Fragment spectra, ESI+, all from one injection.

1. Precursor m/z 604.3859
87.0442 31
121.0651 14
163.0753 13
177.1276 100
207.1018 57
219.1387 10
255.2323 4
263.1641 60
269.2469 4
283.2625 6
Likely Cc1cc(CCC(=O)OCCOCCOCCOC(=O)CCc2cc(C)c(O)c(C(C)(C)C)c2)cc(C(C)(C)C)c1O (C34H50O8, [M+NH4]+). Class: Benzene and substituted derivatives. RT 6.0 min.
Fragment ions: 283.2625: C18H35O2+ | 269.2469: C17H33O2+ | 263.1641: C16H23O3+ | 255.2323: C16H31O2+ | 219.1387: C14H19O2+ | 207.1018: C12H15O3+ | 177.1276: C12H17O+ | 163.0753: C10H11O2+ | 121.0651: C8H9O+ | 87.0442: C4H7O2+
Possible structures for C34H50O8 [M+NH4]+ (probability): Cc1cc(CCC(=O)OCCOCCOCCOC(=O)CCc2cc(C)c(O)c(C(C)(C)C)c2)cc(C(C)(C)C)c1O (84%) | other (16%)

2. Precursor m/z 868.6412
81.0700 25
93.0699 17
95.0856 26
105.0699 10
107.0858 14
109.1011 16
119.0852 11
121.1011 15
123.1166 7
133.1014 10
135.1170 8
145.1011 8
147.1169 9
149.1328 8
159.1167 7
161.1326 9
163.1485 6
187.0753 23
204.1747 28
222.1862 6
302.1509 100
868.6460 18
Ion formula probably C43H91NNaO14+. Another ion of the same compound would help confirm this. RT 6.0 min.
Fragment ions: 222.1862: C14H24NO+ | 204.1747: C14H22N+ | 187.0753: C12H11O2+ | 163.1485: C12H19+ | 161.1326: C12H17+ | 159.1167: C12H15+ | 149.1328: C11H17+ | 147.1169: C11H15+ | 145.1011: C11H13+ | 135.1170: C10H15+ | 133.1014: C10H13+ | 123.1166: C9H15+ | 121.1011: C9H13+ | 119.0852: C9H11+ | 109.1011: C8H13+ | 107.0858: C8H11+ | 105.0699: C8H9+ | 95.0856: C7H11+ | 93.0699: C7H9+ | 81.0700: C6H9+

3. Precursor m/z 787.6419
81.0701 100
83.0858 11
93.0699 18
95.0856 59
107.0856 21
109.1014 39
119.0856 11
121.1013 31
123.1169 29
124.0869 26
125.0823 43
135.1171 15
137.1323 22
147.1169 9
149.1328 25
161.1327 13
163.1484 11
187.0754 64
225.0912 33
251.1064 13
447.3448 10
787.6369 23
Likely formula C56H82O2 ([M+H]+, ion C56H83O2+). Class: Prenol lipids. RT 6.0 min.
Fragment ions: 787.6369: C56H83O2+ (precursor) | 251.1064: C17H15O2+ | 225.0912: C15H13O2+ | 187.0754: C12H11O2+ | 163.1484: C12H19+ | 161.1327: C12H17+ | 149.1328: C11H17+ | 147.1169: C11H15+ | 137.1323: C10H17+ | 135.1171: C10H15+ | 123.1169: C9H15+ | 121.1013: C9H13+ | 119.0856: C9H11+ | 109.1014: C8H13+ | 107.0856: C8H11+ | 95.0856: C7H11+ | 93.0699: C7H9+ | 83.0858: C6H11+ | 81.0701: C6H9+
Possible structures for C56H82O2 [M+H]+ (probability): beta-dihydromenaquinone-9, CC(C)=CCCC(C)=CCCC(C)=CCCC(C)=CCCC(C)=CCCC(C)=CCCC(C)=CCCC(C)CCCC(C)=CCC1=C(C)C(=O)c2ccccc2C1=O (16%) | other (84%)

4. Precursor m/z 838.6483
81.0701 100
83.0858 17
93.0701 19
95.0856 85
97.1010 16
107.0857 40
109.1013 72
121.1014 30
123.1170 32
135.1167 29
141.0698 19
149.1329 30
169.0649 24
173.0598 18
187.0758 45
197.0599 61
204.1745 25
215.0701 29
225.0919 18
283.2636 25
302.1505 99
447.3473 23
Small ions: 149.1329 C11H17+, 123.1170 C9H15+, 121.1014 C9H13+, 109.1013 C8H13+, 107.0857 C8H11+, 97.1010 C7H13+, 95.0856 C7H11+, 93.0701 C7H9+, 83.0858 C6H11+, 81.0701 C6H9+. No confident formula. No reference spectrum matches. RT 6.0 min.

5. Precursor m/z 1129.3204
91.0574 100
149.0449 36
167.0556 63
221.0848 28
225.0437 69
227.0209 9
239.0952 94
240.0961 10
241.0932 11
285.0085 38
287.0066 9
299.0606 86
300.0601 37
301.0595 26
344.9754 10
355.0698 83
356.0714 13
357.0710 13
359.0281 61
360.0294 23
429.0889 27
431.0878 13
Likely siloxane background ion. RT 6.0 min.

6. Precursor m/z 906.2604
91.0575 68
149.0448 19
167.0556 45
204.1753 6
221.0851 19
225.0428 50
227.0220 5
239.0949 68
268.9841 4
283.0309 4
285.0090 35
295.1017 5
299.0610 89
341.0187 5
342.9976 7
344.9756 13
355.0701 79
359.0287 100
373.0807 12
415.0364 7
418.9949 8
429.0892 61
Likely siloxane background ion. RT 6.0 min.

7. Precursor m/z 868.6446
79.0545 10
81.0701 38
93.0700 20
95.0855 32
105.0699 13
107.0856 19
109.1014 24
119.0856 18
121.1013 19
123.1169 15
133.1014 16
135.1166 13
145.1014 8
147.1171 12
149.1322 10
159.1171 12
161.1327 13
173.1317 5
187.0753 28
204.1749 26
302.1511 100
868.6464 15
Small ions: 161.1327 C12H17+, 159.1171 C12H15+, 147.1171 C11H15+, 145.1014 C11H13+, 133.1014 C10H13+, 121.1013 C9H13+, 119.0856 C9H11+, 109.1014 C8H13+, 107.0856 C8H11+, 105.0699 C8H9+, 93.0700 C7H9+, 81.0701 C6H9+, 79.0545 C6H7+. No confident formula. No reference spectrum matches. RT 6.0 min.

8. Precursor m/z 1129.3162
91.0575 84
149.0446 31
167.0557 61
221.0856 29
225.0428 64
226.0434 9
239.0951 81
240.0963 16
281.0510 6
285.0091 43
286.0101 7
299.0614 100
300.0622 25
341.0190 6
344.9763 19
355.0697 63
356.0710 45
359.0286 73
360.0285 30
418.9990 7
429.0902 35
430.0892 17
Likely siloxane background ion. RT 6.0 min.

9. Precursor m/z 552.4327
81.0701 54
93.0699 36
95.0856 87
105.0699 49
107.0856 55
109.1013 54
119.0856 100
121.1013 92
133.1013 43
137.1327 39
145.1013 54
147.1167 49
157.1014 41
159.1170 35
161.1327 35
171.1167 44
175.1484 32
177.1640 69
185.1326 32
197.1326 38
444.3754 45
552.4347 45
Small ions: 161.1327 C12H17+, 159.1170 C12H15+, 157.1014 C12H13+, 145.1013 C11H13+, 137.1327 C10H17+, 133.1013 C10H13+, 121.1013 C9H13+, 119.0856 C9H11+, 109.1013 C8H13+, 107.0856 C8H11+, 105.0699 C8H9+, 95.0856 C7H11+, 81.0701 C6H9+. No confident formula. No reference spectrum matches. RT 6.1 min.

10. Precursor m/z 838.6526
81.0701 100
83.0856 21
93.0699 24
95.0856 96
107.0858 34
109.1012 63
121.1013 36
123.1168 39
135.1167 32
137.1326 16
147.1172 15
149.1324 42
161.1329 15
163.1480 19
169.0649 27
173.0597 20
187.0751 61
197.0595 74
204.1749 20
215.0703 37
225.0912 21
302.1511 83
Small ions: 161.1329 C12H17+, 147.1172 C11H15+, 137.1326 C10H17+, 121.1013 C9H13+, 109.1012 C8H13+, 107.0858 C8H11+, 95.0856 C7H11+, 93.0699 C7H9+, 83.0856 C6H11+, 81.0701 C6H9+. No confident formula. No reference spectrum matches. RT 6.1 min.

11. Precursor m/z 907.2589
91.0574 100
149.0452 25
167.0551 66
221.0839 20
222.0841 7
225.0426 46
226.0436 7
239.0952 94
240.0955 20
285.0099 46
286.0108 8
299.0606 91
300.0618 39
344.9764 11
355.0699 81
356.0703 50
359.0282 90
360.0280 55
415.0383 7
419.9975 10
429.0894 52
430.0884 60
Likely siloxane background ion. RT 6.1 min.

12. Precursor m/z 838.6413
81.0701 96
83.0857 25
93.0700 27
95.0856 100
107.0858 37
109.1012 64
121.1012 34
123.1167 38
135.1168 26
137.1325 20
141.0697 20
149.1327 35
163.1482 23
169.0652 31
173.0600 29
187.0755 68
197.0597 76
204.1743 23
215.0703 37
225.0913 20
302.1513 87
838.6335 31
Small ions: 149.1327 C11H17+, 109.1012 C8H13+, 107.0858 C8H11+, 95.0856 C7H11+, 93.0700 C7H9+, 83.0857 C6H11+, 81.0701 C6H9+. No confident formula. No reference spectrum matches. RT 6.1 min.

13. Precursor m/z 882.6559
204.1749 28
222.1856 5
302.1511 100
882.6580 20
Ion formula probably C44H93NNaO14+. Another ion of the same compound would help confirm this. RT 6.1 min.
Fragment ions: 882.6580: C44H93NNaO14+ (precursor) | 222.1856: C14H24NO+ | 204.1749: C14H22N+

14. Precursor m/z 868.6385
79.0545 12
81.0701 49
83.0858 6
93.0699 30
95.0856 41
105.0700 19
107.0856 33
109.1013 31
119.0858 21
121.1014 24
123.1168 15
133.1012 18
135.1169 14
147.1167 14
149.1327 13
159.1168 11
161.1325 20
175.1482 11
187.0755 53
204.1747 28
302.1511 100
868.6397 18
Ion formula probably C43H91NNaO14+. Another ion of the same compound would help confirm this. RT 6.1 min.
Fragment ions: 868.6397: C43H91NNaO14+ (precursor) | 204.1747: C14H22N+ | 187.0755: C12H11O2+ | 175.1482: C13H19+ | 161.1325: C12H17+ | 159.1168: C12H15+ | 149.1327: C11H17+ | 147.1167: C11H15+ | 135.1169: C10H15+ | 133.1012: C10H13+ | 123.1168: C9H15+ | 121.1014: C9H13+ | 119.0858: C9H11+ | 109.1013: C8H13+ | 107.0856: C8H11+ | 105.0700: C8H9+ | 95.0856: C7H11+ | 93.0699: C7H9+ | 83.0858: C6H11+ | 81.0701: C6H9+ | 79.0545: C6H7+

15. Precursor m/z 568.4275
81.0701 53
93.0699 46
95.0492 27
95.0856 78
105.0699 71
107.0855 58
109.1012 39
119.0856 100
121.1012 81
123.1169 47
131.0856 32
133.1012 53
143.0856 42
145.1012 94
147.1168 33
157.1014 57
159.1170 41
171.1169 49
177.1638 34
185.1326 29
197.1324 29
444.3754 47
Small ions: 159.1170 C12H15+, 157.1014 C12H13+, 143.0856 C11H11+, 119.0856 C9H11+, 105.0699 C8H9+, 95.0856 C7H11+, 93.0699 C7H9+, 81.0701 C6H9+. No confident formula. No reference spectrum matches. RT 6.1 min.

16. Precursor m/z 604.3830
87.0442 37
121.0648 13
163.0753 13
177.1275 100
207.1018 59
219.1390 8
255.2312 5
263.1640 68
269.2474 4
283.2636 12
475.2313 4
Likely Cc1cc(CCC(=O)OCCOCCOCCOC(=O)CCc2cc(C)c(O)c(C(C)(C)C)c2)cc(C(C)(C)C)c1O (C34H50O8, [M+NH4]+). Class: Benzene and substituted derivatives. RT 6.1 min.
Fragment ions: 475.2313: C26H35O8+ | 283.2636: C18H35O2+ | 269.2474: C17H33O2+ | 263.1640: C16H23O3+ | 255.2312: C16H31O2+ | 219.1390: C14H19O2+ | 207.1018: C12H15O3+ | 177.1275: C12H17O+ | 163.0753: C10H11O2+ | 121.0648: C8H9O+ | 87.0442: C4H7O2+
Possible structures for C34H50O8 [M+NH4]+ (probability): Cc1cc(CCC(=O)OCCOCCOCCOC(=O)CCc2cc(C)c(O)c(C(C)(C)C)c2)cc(C(C)(C)C)c1O (84%) | other (16%)

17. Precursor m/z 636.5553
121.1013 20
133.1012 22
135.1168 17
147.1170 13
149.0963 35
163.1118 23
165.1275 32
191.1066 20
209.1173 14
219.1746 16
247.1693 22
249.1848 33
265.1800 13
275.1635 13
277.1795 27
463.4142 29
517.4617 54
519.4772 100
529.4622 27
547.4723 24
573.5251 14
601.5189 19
Likely formula C39H70O5 ([M+NH4]+, ion C39H74NO5+). This scan alone may not settle the call. RT 6.1 min.
Fragment ions: 601.5189: C39H69O4+ (loss of H2O + NH3) | 573.5251: C38H69O3+ (loss of CH5NO2) | 547.4723: C35H63O4+ (loss of C4H11NO) | 519.4772: C34H63O3+ | 517.4617: C34H61O3+ | 463.4142: C30H55O3+ | 277.1795: C17H25O3+ | 275.1635: C17H23O3+ | 265.1800: C16H25O3+ | 249.1848: C16H25O2+ | 247.1693: C16H23O2+ | 219.1746: C15H23O+ | 209.1173: C12H17O3+ | 191.1066: C12H15O2+ | 165.1275: C11H17O+ | 163.1118: C11H15O+ | 149.0963: C10H13O+ | 147.1170: C11H15+ | 135.1168: C10H15+ | 133.1012: C10H13+ | 121.1013: C9H13+

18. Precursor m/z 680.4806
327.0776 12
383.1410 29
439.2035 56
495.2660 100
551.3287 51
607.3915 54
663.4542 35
Likely Tris(2,4-di-tert-butylphenyl)phosphate, CC(C)(C)c1ccc(OP(=O)(Oc2ccc(C(C)(C)C)cc2C(C)(C)C)Oc2ccc(C(C)(C)C)cc2C(C)(C)C)c(C(C)(C)C)c1 (C42H63O4P, [M+NH4]+). Class: Organic phosphoric acids and derivatives. RT 6.1 min.
Fragment ions: 663.4542: C42H64O4P+ (loss of NH3) | 607.3915: C38H56O4P+ (loss of C4H11N) | 551.3287: C34H48O4P+ | 495.2660: C30H40O4P+ | 439.2035: C26H32O4P+ | 383.1410: C22H24O4P+ | 327.0776: C18H16O4P+
Possible structures for C42H63O4P [M+NH4]+ (probability): Tris(2,4-di-tert-butylphenyl)phosphate, CC(C)(C)c1ccc(OP(=O)(Oc2ccc(C(C)(C)C)cc2C(C)(C)C)Oc2ccc(C(C)(C)C)cc2C(C)(C)C)c(C(C)(C)C)c1 (84%) | other (16%)

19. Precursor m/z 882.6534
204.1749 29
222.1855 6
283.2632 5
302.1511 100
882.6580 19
Ion formula probably C44H93NNaO14+. Another ion of the same compound would help confirm this. RT 6.1 min.
Fragment ions: 882.6580: C44H93NNaO14+ (precursor) | 283.2632: C18H35O2+ | 222.1855: C14H24NO+ | 204.1749: C14H22N+

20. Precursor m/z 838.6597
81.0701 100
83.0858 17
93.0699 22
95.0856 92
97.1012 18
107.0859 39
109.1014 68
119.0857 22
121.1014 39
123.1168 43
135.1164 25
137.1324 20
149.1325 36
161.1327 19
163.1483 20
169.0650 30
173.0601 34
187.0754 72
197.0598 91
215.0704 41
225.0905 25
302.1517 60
Small ions: 163.1483 C12H19+, 161.1327 C12H17+, 121.1014 C9H13+, 119.0857 C9H11+, 109.1014 C8H13+, 107.0859 C8H11+, 97.1012 C7H13+, 95.0856 C7H11+, 93.0699 C7H9+, 83.0858 C6H11+, 81.0701 C6H9+. No confident formula. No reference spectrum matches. RT 6.1 min.

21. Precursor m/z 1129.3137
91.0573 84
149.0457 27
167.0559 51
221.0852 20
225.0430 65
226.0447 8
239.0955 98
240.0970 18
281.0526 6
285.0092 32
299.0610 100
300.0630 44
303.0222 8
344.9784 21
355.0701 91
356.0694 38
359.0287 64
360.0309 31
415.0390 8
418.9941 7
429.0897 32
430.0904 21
Likely siloxane background ion. RT 6.1 min.

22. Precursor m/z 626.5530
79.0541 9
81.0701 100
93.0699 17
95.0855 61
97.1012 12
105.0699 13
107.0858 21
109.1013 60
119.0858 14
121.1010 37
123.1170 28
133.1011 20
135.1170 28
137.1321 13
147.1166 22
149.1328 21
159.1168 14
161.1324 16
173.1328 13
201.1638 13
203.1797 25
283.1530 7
Ion formula probably C41H72NO3+. RT 6.1 min.
Fragment ions: 203.1797: C15H23+ | 201.1638: C15H21+ | 173.1328: C13H17+ | 161.1324: C12H17+ | 159.1168: C12H15+ | 149.1328: C11H17+ | 147.1166: C11H15+ | 137.1321: C10H17+ | 135.1170: C10H15+ | 133.1011: C10H13+ | 123.1170: C9H15+ | 121.1010: C9H13+ | 119.0858: C9H11+ | 109.1013: C8H13+ | 107.0858: C8H11+ | 105.0699: C8H9+ | 97.1012: C7H13+ | 95.0855: C7H11+ | 93.0699: C7H9+ | 81.0701: C6H9+ | 79.0541: C6H7+

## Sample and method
Acquired on: Q-Exactive
Study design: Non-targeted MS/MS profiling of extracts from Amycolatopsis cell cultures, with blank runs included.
Method: Q-Exactive LC-MS/MS
Run type: blank
Data set: Amycolatopsis Extracts
Keywords: Amycolatopsis, LC-MS/MS, extracts
